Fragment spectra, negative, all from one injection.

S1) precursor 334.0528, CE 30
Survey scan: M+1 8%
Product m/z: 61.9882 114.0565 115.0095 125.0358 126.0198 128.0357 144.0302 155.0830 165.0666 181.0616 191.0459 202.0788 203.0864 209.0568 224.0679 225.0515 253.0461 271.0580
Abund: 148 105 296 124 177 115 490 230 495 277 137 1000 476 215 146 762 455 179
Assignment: Low-mass fragments fit 144.0302 C5H6NO4-, 128.0357 C5H6NO3-, 126.0198 C5H4NO3-, 125.0358 C5H5N2O2-, 114.0565 C5H8NO2-. tR 216 s.

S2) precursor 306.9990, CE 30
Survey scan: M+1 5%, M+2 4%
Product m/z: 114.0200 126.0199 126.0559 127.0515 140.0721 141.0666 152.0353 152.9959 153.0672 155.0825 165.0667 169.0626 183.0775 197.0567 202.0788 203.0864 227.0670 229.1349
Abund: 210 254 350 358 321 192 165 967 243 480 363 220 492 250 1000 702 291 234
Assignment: The ion at 152.9959 would be the monomer if this is a proton-bound dimer. Low-mass fragments fit 127.0515 C5H7N2O2-, 126.0559 C6H8NO2-, 126.0199 C5H4NO3-, 114.0200 C4H4NO3-. tR 216 s.

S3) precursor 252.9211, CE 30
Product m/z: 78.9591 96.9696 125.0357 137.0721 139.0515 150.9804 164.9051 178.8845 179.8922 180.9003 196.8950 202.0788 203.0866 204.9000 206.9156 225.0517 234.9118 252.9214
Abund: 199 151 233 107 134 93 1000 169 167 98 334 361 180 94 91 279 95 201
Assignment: No confident match or formula. The spectrum may be mixed. tR 216 s.

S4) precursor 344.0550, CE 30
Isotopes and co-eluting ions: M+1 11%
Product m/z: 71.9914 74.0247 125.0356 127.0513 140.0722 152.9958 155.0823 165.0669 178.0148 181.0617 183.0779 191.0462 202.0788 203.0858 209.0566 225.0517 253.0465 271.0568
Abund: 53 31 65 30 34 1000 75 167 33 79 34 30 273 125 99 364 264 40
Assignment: Low-mass fragments fit 155.0823 C7H11N2O2-, 125.0356 C5H5N2O2-. tR 216 s.

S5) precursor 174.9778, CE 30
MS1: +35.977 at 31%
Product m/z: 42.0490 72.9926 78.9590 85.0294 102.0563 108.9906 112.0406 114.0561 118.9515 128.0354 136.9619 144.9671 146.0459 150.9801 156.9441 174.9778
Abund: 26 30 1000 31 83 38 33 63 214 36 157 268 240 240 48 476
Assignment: Losses from the precursor: CH2O to 144.9671. tR 217 s.

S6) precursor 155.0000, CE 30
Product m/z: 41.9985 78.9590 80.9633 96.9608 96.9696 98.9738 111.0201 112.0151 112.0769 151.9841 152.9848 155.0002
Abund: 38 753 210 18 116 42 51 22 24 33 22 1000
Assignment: Reads as inorganic or metal-containing ion. tR 216 s.

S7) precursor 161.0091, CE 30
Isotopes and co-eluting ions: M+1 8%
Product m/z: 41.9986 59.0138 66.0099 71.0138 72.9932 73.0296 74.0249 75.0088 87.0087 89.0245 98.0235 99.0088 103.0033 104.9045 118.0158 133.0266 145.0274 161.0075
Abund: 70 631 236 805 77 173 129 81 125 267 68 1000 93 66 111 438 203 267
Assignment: Likely formula C5H6O6 ([M-H]-, ion C5H5O6-). tR 217 s.
Chance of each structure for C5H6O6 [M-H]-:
2,2,4,5-tetrahydroxycyclopentane-1,3-dione, O=C1C(O)C(O)C(=O)C1(O)O (0.12)
2-Hydroxy-4-oxopentanedioic acid, O=C(O)C(=O)CC(O)C(=O)O (0.10)
3,4,5-trihydroxyoxane-2,6-dione, O=C1OC(=O)C(O)C(O)C1O (0.08)
other (0.70)
Peak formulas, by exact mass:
59.0138 = C2H3O2-
71.0138 = C3H3O2- loss of C2H2O4
72.9932 = C2HO3- loss of C3H4O3
73.0296 = C3H5O2- loss of C2O4
75.0088 = C2H3O3- loss of C3H2O3
87.0087 = C3H3O3- loss of C2H2O3
89.0245 = C3H5O3- loss of C2O3
99.0088 = C4H3O3- loss of CH2O3
103.0033 = C3H3O4- loss of C2H2O2
161.0075 = C5H5O6- precursor

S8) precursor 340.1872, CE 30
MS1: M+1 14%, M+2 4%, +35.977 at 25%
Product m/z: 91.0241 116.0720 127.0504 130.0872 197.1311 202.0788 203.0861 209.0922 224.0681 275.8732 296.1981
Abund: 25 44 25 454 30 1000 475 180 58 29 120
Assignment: Ranked ion formulas (unconfirmed): C16H26N3O5- 0.08. Losses from the precursor: CO2 to 296.1981. Low-mass fragments fit 130.0872 C6H12NO2-. tR 211 s.

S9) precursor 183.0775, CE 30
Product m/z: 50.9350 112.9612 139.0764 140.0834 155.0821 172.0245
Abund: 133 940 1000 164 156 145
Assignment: Low-mass fragments fit 155.0821 C7H11N2O2-, 139.0764 C8H11O2-. The spectrum may be mixed. tR 210 s.

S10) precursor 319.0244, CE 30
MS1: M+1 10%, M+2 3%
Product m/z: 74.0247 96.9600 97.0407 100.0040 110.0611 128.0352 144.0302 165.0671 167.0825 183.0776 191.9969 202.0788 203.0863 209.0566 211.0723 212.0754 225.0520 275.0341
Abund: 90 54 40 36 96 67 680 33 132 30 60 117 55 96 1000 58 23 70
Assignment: Ranked ion formulas (unconfirmed): C10H11N2O8S- 0.66. If right, neutral C10H12N2O8S, [M-H]-. Assuming C10H11N2O8S-: fragment formulas: 275.0341 C9H11N2O6S-, 211.0723 C9H11N2O4-, 209.0566 C9H9N2O4-, 191.9969 C5H6NO5S-, 167.0825 C8H11N2O2-, 144.0302 C5H6NO4-, 128.0352 C5H6NO3-, 110.0611 C6H8NO-, 96.9600 HO4S-, 74.0247 C2H4NO2-. tR 219 s.

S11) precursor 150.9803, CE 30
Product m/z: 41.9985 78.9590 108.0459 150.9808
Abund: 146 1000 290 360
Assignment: Likely formula C3H5O5P ([M-H]-, ion C3H4O5P-). tR 217 s.
Chance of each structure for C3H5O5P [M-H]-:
2-oxabicyclo[1.1.0]butan-4-yl dihydrogen phosphate, O=P(O)(O)OC1C2OC21 (0.15)
other (0.85)
Peak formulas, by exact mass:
78.9590 = O3P- loss of C3H4O2
150.9808 = C3H4O5P- precursor

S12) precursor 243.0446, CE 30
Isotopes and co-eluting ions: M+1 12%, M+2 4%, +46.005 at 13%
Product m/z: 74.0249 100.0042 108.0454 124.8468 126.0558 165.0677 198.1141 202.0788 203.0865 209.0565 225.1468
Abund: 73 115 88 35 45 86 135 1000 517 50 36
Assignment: Tentative composition C9H9N2O6-. The selected precursor is its M+2 isotope peak. tR 212 s.

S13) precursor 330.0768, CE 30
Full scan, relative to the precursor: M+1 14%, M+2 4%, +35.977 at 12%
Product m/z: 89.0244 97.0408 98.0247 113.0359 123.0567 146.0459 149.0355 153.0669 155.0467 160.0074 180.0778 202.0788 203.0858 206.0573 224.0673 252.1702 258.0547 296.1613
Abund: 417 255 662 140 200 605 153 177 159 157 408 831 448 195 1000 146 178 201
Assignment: Tentative composition C12H16N3O6S-. tR 213 s.
Peak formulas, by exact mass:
89.0244 = C3H5O3-
97.0408 = C4H5N2O-
98.0247 = C4H4NO2-
113.0359 = C4H5N2O2-
123.0567 = C6H7N2O-
146.0459 = C5H8NO4-
149.0355 = C7H5N2O2-
153.0669 = C7H9N2O2-
155.0467 = C6H7N2O3-
160.0074 = C5H6NO3S-
180.0778 = C8H10N3O2-
206.0573 = C9H8N3O3-
224.0673 = C9H10N3O4-
258.0547 = C9H12N3O4S- loss of C3H4O2

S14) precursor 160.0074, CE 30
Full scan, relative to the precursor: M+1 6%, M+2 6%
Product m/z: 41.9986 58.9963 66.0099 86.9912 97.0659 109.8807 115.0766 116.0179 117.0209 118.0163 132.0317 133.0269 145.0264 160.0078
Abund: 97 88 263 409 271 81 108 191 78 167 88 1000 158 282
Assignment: Losses from the precursor: CO2 to 116.0179. tR 211 s.

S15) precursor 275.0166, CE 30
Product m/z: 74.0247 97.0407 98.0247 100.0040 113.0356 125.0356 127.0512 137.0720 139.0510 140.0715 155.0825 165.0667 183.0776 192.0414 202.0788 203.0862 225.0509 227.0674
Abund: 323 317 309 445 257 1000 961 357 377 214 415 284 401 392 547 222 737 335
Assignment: Low-mass fragments fit 139.0510 C6H7N2O2-, 113.0356 C4H5N2O2-, 100.0040 C3H2NO3-, 98.0247 C4H4NO2-, 74.0247 C2H4NO2-. Often a marker: 74.0247 (glycinate); isomers are possible. The spectrum may be mixed. tR 214 s.

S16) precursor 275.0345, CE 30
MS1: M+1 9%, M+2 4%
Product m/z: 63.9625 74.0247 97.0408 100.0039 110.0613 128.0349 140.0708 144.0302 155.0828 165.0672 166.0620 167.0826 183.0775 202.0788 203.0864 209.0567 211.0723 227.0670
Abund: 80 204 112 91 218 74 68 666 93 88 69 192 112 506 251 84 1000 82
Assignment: Tentative composition C9H11N2O6S-. tR 219 s.
Peak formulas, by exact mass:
74.0247 = C2H4NO2-
97.0408 = C4H5N2O-
100.0039 = C3H2NO3-
110.0613 = C6H8NO-
128.0349 = C5H6NO3-
140.0708 = C7H10NO2-
144.0302 = C5H6NO4-
155.0828 = C7H11N2O2-
165.0672 = C8H9N2O2-
167.0826 = C8H11N2O2-
183.0775 = C8H11N2O3- loss of CO3S
209.0567 = C9H9N2O4- loss of H2O2S
211.0723 = C9H11N2O4- loss of O2S
227.0670 = C9H11N2O5- loss of OS

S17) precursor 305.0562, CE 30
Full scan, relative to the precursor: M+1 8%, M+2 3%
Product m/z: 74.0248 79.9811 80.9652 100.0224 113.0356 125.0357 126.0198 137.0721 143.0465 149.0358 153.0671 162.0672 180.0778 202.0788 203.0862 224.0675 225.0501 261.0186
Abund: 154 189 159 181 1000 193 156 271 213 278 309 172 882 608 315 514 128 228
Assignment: Low-mass fragments fit 153.0671 C7H9N2O2-, 143.0465 C5H7N2O3-, 137.0721 C7H9N2O-, 126.0198 C5H4NO3-, 125.0357 C5H5N2O2-, 113.0356 C4H5N2O2-, 74.0248 C2H4NO2-. Often a marker: 74.0248 (glycinate); isomers are possible. tR 215 s.

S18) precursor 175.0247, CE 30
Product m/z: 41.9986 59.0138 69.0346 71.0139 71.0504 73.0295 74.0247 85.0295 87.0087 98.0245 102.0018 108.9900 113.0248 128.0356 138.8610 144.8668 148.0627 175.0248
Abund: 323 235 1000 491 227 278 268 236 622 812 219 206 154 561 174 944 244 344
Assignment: Tentative composition C6H7O6-. The spectrum may be mixed. tR 214 s.

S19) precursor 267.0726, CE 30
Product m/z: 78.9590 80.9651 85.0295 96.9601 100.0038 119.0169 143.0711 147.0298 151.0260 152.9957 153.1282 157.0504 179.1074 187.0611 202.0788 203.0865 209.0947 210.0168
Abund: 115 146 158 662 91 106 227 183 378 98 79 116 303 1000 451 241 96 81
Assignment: Low-mass fragments fit 157.0504 C7H9O4-, 147.0298 C5H7O5-, 100.0038 C3H2NO3-, 85.0295 C4H5O2-. tR 215 s.

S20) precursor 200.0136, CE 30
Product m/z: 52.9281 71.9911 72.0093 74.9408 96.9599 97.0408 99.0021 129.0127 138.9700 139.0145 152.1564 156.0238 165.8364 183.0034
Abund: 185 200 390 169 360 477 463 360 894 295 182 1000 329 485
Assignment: Losses from the precursor: CO2 to 156.0238. Low-mass fragments fit 139.0145 C5H3N2O3-, 97.0408 C4H5N2O-, 72.0093 C2H2NO2-. The spectrum may be mixed. tR 209 s.

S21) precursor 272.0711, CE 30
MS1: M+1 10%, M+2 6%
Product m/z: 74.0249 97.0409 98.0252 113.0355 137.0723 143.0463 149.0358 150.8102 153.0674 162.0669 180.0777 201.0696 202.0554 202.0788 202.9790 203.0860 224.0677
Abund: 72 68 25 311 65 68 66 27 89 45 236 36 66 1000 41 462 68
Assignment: Low-mass fragments fit 143.0463 C5H7N2O3-, 137.0723 C7H9N2O-, 113.0355 C4H5N2O2-, 97.0409 C4H5N2O-, 74.0249 C2H4NO2-. tR 211 s.

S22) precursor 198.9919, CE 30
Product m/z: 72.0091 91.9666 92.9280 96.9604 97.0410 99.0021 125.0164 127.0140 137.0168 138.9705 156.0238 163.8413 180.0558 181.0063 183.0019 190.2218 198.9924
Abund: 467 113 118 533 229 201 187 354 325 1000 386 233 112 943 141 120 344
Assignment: Tentative composition C4H7O7S-. Some main peaks are unassigned, so the spectrum may be mixed. The spectrum may be mixed. tR 209 s.

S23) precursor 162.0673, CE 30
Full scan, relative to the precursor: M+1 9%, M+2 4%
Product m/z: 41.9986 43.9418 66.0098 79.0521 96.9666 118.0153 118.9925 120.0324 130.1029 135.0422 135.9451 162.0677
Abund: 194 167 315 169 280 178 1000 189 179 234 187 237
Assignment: Ion formula C8H8N3O-; adduct and structure open. This ion alone may not settle the call. Some main peaks are unassigned, so the spectrum may be mixed. tR 212 s.

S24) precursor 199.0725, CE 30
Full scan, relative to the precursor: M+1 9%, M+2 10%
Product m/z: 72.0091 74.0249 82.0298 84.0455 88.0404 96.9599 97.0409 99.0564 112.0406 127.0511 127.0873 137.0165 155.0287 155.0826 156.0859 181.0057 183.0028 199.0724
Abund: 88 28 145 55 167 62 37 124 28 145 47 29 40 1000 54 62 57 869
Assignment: Likely 2-[[(2S)-5-oxopyrrolidine-2-carbonyl]amino]propanoic acid, CC(NC(=O)C1CCC(=O)N1)C(=O)O or a close isomer (C8H12N2O4, [M-H]-). Likely class: Carboxylic acids and derivatives. tR 218 s.
Chance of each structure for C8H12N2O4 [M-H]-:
2-[[(2S)-5-oxopyrrolidine-2-carbonyl]amino]propanoic acid, CC(NC(=O)C1CCC(=O)N1)C(=O)O (0.70)
CC(NC1=NC(C(=O)O)CC1)C(=O)O (0.03)
other (0.27)
Peak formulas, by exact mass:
72.0091 = C2H2NO2-
82.0298 = C4H4NO-
84.0455 = C4H6NO-
88.0404 = C3H6NO2-
99.0564 = C4H7N2O-
127.0511 = C5H7N2O2- loss of C3H4O2
127.0873 = C6H11N2O- loss of C2O3
155.0826 = C7H11N2O2- loss of CO2
199.0724 = C8H11N2O4- precursor

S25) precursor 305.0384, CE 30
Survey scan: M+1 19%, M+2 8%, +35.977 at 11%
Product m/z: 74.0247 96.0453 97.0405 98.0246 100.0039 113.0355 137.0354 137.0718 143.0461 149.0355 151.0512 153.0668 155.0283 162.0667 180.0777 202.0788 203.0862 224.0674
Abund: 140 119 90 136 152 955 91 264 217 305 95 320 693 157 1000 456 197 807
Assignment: Ranked ion formulas (unconfirmed): C9H13N4O4S2- 0.86. Assuming C9H13N4O4S2-: peaks explained: 224.0674 C9H10N3O4-, 180.0777 C8H10N3O2-, 162.0667 C8H8N3O-, 155.0283 C6H7N2OS-, 153.0668 C7H9N2O2-, 151.0512 C7H7N2O2-, 149.0355 C7H5N2O2-, 143.0461 C5H7N2O3-, 137.0718 C7H9N2O-, 137.0354 C6H5N2O2-, 113.0355 C4H5N2O2-, 100.0039 C3H2NO3-, 98.0246 C4H4NO2-, 97.0405 C4H5N2O-, 96.0453 C5H6NO-, 74.0247 C2H4NO2-. tR 210 s.

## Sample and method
MS platform: Thermo Orbitrap Exploris 120
Study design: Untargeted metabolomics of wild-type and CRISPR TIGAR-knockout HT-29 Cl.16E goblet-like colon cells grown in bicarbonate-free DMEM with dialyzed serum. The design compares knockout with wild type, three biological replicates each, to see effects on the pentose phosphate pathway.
Preparation in this study: Cells scraped in cold 80% methanol, sonicated, dried under nitrogen, reconstituted; HILIC (BEH Amide) negative-mode Orbitrap Exploris 120, m/z 70-1050, MS2 HCD; pooled QC injected every 10 runs.
Sample metadata: run type: pooled QC; material: Tumor cells; chromatography: HILIC; ACQUITY UPLC BEH Amide (150 x 2.1 mm, 1.7 μm)
Project: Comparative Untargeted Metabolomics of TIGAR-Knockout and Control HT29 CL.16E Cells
